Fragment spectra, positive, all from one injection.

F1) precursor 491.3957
major (>20%): 311.2954 [C20H39O2+] | minor (<20%): 95.0832; 101.0582 [C5H9O2+]; 133.0889; 240.9190; 267.2660 [C18H35O+]; 312.3038; 314.0515; 342.8440; 357.8002; 383.8410; 400.8377; 400.8895; 429.3469; 450.8100; 491.3999 [C27H55O7+ (precursor)]
-> C27H55O7+; most likely C27H54O7 as [M+H]+. No structure assigned. Class: Glycerolipids. A better scan would help confirm this. It comes off at 474 s.
Structure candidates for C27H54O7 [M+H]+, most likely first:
- 2-[2,3-bis(2-hydroxyethoxy)propoxy]ethyl octadecanoate, CCCCCCCCCCCCCCCCCC(=O)OCCOCC(COCCO)OCCO: 30%
- CCCCCCCCCCCCCCCCCC(=O)OCCOCC(O)COCCOCCO (in silico): 7%
- not listed: 63%

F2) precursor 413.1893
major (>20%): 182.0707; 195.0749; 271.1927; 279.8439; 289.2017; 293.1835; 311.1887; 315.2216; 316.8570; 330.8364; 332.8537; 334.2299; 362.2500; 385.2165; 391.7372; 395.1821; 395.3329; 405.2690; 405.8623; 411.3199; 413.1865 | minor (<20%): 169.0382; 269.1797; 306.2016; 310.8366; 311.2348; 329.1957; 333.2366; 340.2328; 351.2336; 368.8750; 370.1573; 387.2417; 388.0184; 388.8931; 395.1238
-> Best ion formula, uncertain: C23H29N2O3S+. A better scan would help confirm this. It comes off at 405 s.

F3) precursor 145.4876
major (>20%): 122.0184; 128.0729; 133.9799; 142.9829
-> Reads as inorganic or metal-containing ion. A better scan would help confirm this. It comes off at 368 s.

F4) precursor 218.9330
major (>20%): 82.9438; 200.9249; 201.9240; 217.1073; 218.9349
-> Reads as inorganic or metal-containing ion. It comes off at 566 s.

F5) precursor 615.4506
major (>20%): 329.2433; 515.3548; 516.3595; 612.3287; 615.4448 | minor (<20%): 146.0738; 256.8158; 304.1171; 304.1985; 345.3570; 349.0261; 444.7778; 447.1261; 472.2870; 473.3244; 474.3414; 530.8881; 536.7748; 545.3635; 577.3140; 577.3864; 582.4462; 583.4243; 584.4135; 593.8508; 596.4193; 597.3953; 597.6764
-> Neutral losses: CH5N to 584.4135, CH4O to 583.4243. It comes off at 497 s.

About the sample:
Organism or sample type: Homo sapiens
Mass spectrometer: maXis
Clinical group: healthy
Extract: ethanol-water 1:1
Method: C18 reverse phase, ESI positive, maXis
Material: facial skin swab
Study: Shiseido skin samples
Tags: skin, beauty products
